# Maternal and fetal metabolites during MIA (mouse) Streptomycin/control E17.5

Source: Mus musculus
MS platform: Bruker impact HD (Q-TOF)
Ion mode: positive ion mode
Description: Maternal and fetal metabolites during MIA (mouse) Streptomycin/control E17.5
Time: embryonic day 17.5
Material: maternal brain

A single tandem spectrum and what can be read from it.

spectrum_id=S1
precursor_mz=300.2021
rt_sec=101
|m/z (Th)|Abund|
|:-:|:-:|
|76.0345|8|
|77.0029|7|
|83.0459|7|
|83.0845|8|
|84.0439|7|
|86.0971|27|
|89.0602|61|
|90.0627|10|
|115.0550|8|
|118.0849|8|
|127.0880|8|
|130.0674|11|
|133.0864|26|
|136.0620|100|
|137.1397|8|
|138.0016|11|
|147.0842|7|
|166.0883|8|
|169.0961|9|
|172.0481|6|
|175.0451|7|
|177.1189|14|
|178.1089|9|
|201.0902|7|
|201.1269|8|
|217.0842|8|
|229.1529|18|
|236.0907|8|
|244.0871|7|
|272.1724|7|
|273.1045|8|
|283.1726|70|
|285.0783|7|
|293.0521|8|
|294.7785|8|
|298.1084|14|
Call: Ion formula probably C12H30NO7+. This spectrum alone may not be enough to confirm it.
